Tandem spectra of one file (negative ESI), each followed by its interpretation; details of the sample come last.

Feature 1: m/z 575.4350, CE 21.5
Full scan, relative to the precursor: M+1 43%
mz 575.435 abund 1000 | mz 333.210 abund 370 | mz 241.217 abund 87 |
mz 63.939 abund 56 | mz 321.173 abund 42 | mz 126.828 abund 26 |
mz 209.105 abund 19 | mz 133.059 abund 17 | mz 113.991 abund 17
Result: Candidate ion formulas, none certain: C34H60N2O3P- (58% of fragment height). RT = 11.5 min

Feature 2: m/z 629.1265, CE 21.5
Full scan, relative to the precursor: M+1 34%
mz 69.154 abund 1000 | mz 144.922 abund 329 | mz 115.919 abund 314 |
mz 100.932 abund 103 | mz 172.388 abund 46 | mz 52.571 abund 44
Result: Likely inorganic or metal-containing ion. This scan alone may not settle the call. Estimated probability 0.78. RT = 11.6 min

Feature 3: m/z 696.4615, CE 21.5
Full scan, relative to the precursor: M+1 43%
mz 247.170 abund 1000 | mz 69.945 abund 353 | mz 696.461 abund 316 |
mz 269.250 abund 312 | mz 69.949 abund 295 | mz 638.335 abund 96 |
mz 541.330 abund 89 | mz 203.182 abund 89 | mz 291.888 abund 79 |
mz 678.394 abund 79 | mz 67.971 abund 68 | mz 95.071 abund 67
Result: Ion formula probably C38H67NO8P-. RT = 11.7 min

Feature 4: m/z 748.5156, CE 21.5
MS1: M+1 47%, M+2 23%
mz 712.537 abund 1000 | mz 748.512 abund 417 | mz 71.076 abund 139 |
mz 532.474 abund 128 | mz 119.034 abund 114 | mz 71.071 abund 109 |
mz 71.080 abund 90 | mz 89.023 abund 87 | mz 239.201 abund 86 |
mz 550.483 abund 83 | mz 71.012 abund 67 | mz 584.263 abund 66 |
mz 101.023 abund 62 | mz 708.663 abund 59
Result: Mass differences fit HCl to 712.537. Probably HexCer 34:2;O3, C40H75NO9, as [M+Cl]-. This scan alone may not settle the call. Estimated probability 0.82. RT = 12.0 min

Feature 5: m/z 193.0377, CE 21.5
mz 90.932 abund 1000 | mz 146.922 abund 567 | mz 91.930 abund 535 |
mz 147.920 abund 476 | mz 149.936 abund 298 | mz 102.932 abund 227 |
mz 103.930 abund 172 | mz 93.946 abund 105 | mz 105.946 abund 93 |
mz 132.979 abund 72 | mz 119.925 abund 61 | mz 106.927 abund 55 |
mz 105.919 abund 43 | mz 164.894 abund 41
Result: Likely inorganic or metal-containing ion. Estimated probability 0.80. The spectrum may be mixed. RT = 12.1 min

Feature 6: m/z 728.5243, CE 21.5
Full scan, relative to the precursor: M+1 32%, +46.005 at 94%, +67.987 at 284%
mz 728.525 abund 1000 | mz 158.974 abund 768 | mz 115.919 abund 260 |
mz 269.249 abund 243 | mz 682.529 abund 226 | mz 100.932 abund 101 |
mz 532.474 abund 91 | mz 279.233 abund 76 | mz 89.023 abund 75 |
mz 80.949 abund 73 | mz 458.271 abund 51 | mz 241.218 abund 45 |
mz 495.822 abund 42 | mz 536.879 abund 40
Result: Ion formula probably C40H75NO8P-. Another ion of the same compound would help confirm this. RT = 12.3 min

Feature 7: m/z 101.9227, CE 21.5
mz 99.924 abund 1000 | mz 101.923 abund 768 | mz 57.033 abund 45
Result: Likely inorganic or metal-containing ion. Estimated probability 0.65. The spectrum may be mixed. RT = 12.9 min

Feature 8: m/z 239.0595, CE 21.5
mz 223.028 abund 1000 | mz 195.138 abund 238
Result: Candidate ion formulas, none certain: C11H12ClN2O2- (44% of fragment height); C8H15O6S- (44% of fragment height). RT = 13.0 min

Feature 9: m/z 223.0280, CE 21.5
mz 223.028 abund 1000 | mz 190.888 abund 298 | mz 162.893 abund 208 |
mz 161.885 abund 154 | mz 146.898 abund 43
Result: Likely inorganic or metal-containing ion. Estimated probability 0.80. The spectrum may be mixed. RT = 13.0 min

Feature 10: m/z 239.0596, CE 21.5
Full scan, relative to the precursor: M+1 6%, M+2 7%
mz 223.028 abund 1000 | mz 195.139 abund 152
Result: Candidate ion formulas, none certain: C8H15O6S- (42% of fragment height). RT = 14.6 min

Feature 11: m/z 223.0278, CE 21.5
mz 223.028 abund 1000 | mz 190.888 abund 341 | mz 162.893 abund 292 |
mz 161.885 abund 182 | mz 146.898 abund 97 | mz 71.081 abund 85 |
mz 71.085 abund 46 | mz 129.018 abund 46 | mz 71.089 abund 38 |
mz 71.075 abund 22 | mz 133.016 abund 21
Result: Likely inorganic or metal-containing ion. Estimated probability 0.80. The spectrum may be mixed. RT = 14.7 min

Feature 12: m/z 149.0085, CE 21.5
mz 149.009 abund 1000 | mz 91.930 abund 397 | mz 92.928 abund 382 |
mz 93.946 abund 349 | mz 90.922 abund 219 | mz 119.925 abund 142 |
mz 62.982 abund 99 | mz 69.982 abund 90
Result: Likely inorganic or metal-containing ion. Estimated probability 0.80. The spectrum may be mixed. RT = 14.7 min

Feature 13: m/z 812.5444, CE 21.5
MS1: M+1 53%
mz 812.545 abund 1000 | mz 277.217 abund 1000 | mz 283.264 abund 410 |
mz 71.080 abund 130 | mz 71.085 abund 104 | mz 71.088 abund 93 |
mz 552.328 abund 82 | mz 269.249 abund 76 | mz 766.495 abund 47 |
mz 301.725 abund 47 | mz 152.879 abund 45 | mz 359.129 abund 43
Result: Ion formula probably C44H79NO10P-. Estimated probability 0.60. RT = 14.9 min

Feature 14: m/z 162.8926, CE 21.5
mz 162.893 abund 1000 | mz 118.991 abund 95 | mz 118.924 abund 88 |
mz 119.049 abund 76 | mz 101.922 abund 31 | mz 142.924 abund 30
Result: Likely inorganic or metal-containing ion. This scan alone may not settle the call. Estimated probability 0.78. The spectrum may be mixed. RT = 15.2 min

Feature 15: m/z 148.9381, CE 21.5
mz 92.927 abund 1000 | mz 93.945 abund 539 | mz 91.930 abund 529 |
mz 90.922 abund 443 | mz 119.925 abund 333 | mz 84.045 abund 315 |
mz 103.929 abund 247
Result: Likely inorganic or metal-containing ion. Estimated probability 0.80. The spectrum may be mixed. RT = 15.2 min

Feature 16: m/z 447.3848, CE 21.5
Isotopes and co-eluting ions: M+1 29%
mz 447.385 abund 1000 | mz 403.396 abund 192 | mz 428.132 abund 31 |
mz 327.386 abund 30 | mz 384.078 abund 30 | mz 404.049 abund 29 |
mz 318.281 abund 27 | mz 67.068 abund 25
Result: Ion formula probably C29H51O3-. RT = 15.3 min

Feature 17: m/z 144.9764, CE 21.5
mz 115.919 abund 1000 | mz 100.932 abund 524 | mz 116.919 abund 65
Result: Likely inorganic or metal-containing ion. Estimated probability 0.80. The spectrum may be mixed. RT = 15.3 min

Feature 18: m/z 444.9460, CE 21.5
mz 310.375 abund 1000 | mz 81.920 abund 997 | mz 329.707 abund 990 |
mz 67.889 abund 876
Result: Likely inorganic or metal-containing ion. Estimated probability 0.65. RT = 15.4 min

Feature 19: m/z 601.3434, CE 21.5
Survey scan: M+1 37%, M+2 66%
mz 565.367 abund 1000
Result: Mass differences fit HCl to 565.367. Candidate ion formulas, none certain: C33H55Cl2O5- (61% of fragment height). RT = 15.8 min

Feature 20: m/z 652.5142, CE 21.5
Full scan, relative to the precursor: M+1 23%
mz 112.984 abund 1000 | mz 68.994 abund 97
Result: Likely inorganic or metal-containing ion. Estimated probability 0.65. RT = 16.2 min

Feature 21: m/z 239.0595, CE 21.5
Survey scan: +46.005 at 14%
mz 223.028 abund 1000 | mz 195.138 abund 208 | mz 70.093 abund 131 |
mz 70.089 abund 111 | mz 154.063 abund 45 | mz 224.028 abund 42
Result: Candidate ion formulas, none certain: C8H15O6S- (31% of fragment height). RT = 16.3 min

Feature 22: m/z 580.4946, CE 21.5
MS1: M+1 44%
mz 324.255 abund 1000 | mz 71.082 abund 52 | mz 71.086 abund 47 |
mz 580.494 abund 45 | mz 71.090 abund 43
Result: Ion formula probably C35H66NO5-. Estimated probability 0.73. RT = 16.4 min.
Structure candidates for C35H67NO5 [M-H]-, most likely first: 2-(9-hexadecanoyloxyheptadecanoylamino)acetic acid, CCCCCCCCCCCCCCCC(=O)OC(CCCCCCCC)CCCCCCCC(=O)NCC(=O)O, p=0.20; none of these, p=0.80

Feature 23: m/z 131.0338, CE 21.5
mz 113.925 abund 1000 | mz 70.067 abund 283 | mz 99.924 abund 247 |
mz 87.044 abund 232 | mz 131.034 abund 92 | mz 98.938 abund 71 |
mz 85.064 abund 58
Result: No annotation. The spectrum may be mixed. RT = 16.7 min

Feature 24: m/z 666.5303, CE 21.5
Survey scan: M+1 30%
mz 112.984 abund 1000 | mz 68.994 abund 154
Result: Likely inorganic or metal-containing ion. Estimated probability 0.65. RT = 17.1 min

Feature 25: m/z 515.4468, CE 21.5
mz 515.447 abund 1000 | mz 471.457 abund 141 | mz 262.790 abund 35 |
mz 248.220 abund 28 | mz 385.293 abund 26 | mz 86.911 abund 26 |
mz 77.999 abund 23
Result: Mass differences fit CO2 to 471.457. Ion formula probably C34H59O3-. Estimated probability 0.51. RT = 18.7 min

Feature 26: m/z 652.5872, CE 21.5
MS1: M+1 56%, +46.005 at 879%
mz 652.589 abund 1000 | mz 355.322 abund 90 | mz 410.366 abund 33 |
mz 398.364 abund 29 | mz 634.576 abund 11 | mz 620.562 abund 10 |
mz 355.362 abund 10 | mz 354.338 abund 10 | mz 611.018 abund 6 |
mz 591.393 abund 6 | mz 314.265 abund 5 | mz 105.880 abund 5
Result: Mass differences fit H2O to 634.576, CH4O to 620.562. Tentatively the lipid Cer 40:1;O4 (C40H79NO5, [M-H]-). Estimated probability 0.95. RT = 19.7 min

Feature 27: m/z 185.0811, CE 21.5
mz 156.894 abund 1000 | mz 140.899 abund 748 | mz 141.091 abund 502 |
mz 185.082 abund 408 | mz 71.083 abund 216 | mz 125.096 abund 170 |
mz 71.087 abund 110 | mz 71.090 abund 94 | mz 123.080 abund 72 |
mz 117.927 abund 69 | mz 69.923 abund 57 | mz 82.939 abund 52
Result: Mass differences fit CO2 to 141.091. The spectrum may be mixed. RT = 19.7 min

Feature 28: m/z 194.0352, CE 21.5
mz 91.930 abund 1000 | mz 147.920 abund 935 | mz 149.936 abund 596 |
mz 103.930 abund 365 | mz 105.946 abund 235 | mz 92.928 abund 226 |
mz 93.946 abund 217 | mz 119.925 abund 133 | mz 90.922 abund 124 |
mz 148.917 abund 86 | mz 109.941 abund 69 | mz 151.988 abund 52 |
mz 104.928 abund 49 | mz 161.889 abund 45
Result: Likely inorganic or metal-containing ion. Estimated probability 0.80. The spectrum may be mixed. RT = 20.2 min

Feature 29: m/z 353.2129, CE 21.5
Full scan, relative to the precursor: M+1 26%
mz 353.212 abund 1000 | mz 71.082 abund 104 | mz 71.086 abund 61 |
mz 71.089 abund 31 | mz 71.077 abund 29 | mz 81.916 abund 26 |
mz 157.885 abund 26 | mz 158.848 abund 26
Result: The ion is C23H29O3-. This scan alone may not settle the call. RT = 20.5 min

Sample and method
Source: Solanum lycopersicum
Instrument: Thermo Q Exactive Plus Orbitrap
Study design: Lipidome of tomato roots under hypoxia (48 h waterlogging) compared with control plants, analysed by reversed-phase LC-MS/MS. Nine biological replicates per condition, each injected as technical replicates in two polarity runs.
Sample metadata: treatment: hypoxia (48 h waterlogging); extract: isopropanol/chloroform/methanol lipid extraction; method: C30 reversed phase, negative mode; material: roots; strain: Moneymaker
Study: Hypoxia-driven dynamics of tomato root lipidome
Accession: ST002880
